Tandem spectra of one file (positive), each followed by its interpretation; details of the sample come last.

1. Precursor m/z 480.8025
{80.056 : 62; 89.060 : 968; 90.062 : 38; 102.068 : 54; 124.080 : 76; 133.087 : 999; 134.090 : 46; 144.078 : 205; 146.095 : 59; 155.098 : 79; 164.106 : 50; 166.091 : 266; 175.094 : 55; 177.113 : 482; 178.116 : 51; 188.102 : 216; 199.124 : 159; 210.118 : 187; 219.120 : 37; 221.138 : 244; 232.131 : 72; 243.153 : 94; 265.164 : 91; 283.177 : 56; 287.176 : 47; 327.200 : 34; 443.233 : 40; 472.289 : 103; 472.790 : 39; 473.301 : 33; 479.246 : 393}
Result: Small ions: 89.060 C4H9O2+. Elutes at 3.4 min.

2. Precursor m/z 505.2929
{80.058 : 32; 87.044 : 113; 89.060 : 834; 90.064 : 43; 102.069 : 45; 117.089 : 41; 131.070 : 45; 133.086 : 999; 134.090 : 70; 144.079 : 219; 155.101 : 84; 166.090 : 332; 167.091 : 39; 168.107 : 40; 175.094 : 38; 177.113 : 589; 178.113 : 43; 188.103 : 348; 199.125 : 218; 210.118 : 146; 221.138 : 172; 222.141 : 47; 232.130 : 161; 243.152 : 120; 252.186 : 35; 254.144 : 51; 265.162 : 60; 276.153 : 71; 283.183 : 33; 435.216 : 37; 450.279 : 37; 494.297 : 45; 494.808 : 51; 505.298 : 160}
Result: Small ions: 89.060 C4H9O2+, 87.044 C4H7O2+. Elutes at 3.5 min.

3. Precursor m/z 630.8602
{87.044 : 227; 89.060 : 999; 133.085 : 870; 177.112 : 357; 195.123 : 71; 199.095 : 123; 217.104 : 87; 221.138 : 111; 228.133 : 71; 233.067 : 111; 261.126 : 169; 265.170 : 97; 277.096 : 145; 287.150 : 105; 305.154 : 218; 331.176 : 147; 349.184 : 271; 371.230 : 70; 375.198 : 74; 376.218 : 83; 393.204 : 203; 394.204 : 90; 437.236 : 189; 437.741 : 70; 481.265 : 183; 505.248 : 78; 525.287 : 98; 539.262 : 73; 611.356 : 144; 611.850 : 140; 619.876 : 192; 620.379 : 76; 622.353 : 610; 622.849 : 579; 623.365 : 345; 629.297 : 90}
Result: Small ions: 89.060 C4H9O2+, 87.044 C4H7O2+. Elutes at 3.4 min.

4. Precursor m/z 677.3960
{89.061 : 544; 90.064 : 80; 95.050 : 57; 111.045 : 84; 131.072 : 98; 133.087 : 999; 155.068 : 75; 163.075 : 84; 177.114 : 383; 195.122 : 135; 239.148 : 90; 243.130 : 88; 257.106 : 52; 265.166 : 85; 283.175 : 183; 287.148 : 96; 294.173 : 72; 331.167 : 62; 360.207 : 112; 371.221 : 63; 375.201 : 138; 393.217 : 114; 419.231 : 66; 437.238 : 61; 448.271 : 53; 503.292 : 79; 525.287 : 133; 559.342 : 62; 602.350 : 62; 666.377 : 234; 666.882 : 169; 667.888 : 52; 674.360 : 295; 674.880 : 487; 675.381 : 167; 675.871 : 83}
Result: Ion formula probably C30H61O16+. This scan alone may not settle the call. Elutes at 3.5 min.

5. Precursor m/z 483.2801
{87.045 : 117 [C4H7O2+]; 89.060 : 956 [C4H9O2+]; 124.079 : 63; 131.070 : 37; 133.086 : 999; 134.094 : 47; 144.077 : 224; 145.082 : 33; 155.099 : 92; 166.090 : 342; 175.097 : 41 [C8H15O4+]; 177.112 : 679 [C8H17O4+]; 178.116 : 44; 188.103 : 402; 199.128 : 172; 210.117 : 315; 221.142 : 275; 232.130 : 158; 243.152 : 67; 254.143 : 128; 265.164 : 108 [C12H25O6+]; 276.157 : 120; 309.190 : 65 [C14H29O7+]; 331.183 : 33; 461.769 : 52; 472.282 : 48; 472.796 : 51; 480.793 : 44; 481.257 : 79; 483.282 : 106 [C22H43O11+ (precursor)]}
Result: Ion formula probably C22H43O11+. This ion alone may not settle the call. Elutes at 3.4 min.

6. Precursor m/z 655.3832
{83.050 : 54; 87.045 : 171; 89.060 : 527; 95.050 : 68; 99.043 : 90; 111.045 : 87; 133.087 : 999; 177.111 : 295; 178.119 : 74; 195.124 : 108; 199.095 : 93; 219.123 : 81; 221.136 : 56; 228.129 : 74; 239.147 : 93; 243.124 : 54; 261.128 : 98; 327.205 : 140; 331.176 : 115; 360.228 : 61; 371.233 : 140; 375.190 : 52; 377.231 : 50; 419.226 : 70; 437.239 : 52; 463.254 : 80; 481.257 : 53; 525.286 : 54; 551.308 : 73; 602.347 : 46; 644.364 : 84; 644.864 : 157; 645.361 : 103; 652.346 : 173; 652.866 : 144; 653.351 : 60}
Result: Small ions: 95.050 C6H7O+, 89.060 C4H9O2+, 87.045 C4H7O2+. Elutes at 3.5 min.

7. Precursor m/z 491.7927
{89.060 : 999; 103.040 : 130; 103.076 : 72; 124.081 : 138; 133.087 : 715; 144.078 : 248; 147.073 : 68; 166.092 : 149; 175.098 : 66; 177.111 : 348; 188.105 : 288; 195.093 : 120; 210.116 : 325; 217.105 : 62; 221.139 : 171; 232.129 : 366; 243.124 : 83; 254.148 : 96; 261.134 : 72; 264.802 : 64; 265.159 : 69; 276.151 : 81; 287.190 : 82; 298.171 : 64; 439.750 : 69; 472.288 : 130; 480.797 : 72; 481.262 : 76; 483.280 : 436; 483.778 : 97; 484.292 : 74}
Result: Small ions: 103.076 C5H11O2+, 89.060 C4H9O2+. Elutes at 3.4 min.

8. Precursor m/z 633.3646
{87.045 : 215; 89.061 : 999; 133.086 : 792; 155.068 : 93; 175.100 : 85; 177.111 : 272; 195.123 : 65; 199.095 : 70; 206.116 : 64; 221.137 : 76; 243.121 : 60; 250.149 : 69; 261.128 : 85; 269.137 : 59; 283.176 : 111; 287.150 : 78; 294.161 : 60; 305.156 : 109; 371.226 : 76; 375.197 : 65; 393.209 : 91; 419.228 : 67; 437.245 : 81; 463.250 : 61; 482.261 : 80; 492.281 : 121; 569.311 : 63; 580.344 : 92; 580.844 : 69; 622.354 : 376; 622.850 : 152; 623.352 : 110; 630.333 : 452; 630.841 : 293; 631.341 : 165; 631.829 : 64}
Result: Ion formula probably C28H57O15+. This scan alone may not settle the call. Elutes at 3.4 min.

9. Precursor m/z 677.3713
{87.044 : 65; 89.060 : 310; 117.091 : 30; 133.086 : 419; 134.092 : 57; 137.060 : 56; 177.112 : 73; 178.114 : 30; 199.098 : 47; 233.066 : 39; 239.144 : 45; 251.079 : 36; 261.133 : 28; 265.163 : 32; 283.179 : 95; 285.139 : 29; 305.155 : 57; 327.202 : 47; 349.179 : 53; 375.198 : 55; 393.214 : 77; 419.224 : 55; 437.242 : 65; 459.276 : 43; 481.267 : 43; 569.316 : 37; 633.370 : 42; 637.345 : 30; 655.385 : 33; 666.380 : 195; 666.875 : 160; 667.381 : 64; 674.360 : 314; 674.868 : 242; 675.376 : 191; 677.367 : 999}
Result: Ion formula probably C31H58NaO14+. This ion alone may not settle the call. Elutes at 3.5 min.

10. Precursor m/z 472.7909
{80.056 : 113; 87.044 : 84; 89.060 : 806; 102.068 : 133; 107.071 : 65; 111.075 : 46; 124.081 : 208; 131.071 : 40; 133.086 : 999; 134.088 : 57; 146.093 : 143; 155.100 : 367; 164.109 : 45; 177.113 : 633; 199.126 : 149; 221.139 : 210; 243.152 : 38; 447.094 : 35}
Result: Small ions: 107.071 C4H11O3+, 89.060 C4H9O2+, 87.044 C4H7O2+. Elutes at 3.4 min.

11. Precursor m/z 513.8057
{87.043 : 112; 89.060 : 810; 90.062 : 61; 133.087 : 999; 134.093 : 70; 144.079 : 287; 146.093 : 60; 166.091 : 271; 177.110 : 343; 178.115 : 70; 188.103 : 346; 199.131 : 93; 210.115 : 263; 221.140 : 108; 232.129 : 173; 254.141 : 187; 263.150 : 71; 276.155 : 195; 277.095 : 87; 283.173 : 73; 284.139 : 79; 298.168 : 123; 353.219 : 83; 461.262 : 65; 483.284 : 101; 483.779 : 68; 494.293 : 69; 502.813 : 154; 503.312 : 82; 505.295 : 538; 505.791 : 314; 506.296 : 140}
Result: Small ions: 89.060 C4H9O2+, 87.043 C4H7O2+. Elutes at 3.4 min.

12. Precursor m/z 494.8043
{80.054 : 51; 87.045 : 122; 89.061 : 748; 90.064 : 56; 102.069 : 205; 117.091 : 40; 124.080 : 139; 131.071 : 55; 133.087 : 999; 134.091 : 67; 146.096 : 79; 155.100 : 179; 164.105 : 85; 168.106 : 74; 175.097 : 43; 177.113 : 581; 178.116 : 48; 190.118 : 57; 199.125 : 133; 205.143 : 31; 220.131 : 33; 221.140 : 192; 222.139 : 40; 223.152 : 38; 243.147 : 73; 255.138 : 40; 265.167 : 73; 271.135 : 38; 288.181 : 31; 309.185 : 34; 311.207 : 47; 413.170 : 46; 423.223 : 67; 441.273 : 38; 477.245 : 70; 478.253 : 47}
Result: Small ions: 146.096 C10H12N+, 131.071 C6H11O3+, 87.045 C4H7O2+. Elutes at 3.5 min.

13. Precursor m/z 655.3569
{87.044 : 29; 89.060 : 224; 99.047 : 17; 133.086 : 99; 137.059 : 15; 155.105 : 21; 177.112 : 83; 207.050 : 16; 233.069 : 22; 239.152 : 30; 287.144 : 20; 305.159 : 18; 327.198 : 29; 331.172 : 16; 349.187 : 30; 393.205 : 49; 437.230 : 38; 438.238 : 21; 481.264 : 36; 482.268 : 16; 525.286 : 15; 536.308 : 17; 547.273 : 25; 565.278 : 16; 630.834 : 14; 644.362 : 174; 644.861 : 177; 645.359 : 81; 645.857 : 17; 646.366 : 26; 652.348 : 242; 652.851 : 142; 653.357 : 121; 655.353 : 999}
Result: Small ions: 89.060 C4H9O2+, 87.044 C4H7O2+. Elutes at 3.4 min.

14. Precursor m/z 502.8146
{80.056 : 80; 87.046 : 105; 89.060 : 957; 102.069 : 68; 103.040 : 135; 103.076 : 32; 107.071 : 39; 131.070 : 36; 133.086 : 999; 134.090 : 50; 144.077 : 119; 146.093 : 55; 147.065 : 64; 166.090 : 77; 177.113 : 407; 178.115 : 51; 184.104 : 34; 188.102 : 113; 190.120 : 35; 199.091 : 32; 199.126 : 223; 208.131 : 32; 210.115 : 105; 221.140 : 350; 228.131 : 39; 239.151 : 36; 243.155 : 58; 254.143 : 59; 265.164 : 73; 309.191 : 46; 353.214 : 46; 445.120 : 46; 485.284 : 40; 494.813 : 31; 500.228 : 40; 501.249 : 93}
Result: Small ions: 89.060 C4H9O2+. Elutes at 3.5 min.

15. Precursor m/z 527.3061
{87.045 : 55; 89.060 : 999 [C4H9O2+]; 90.063 : 51; 102.069 : 48; 117.092 : 45 [C6H13O2+]; 131.070 : 43 [C6H11O3+]; 133.086 : 886; 134.089 : 67; 144.077 : 272; 155.099 : 87; 166.091 : 319; 175.095 : 32; 177.112 : 533 [C8H17O4+]; 178.114 : 32; 188.103 : 384; 199.127 : 111; 210.116 : 227; 221.138 : 234 [C10H21O5+]; 230.156 : 34; 232.130 : 205; 243.152 : 90; 254.144 : 190; 265.161 : 68; 283.172 : 43; 298.174 : 33; 309.192 : 48 [C14H29O7+]; 516.317 : 89; 516.820 : 33; 524.278 : 77; 524.827 : 55; 525.340 : 35; 527.304 : 122 [C24H47O12+ (precursor)]}
Result: Ion formula probably C24H47O12+. This scan alone may not settle the call. Elutes at 3.5 min.

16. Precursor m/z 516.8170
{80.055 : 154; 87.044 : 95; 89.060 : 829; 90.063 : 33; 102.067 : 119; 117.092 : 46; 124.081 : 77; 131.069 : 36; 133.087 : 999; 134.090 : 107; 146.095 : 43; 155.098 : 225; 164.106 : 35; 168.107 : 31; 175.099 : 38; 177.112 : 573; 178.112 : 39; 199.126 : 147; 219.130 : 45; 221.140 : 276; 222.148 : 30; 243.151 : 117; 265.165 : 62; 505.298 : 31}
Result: Small ions: 89.060 C4H9O2+, 87.044 C4H7O2+. Elutes at 3.5 min.

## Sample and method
Organism: Homo sapiens
MS platform: maXis
Study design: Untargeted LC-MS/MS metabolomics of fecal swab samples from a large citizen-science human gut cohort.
Material: feces
Clinical group: unhealthy (not otherwise specified)
Extract: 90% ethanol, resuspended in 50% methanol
Data set: AmericanGut3K dataset
Tags: Fecal
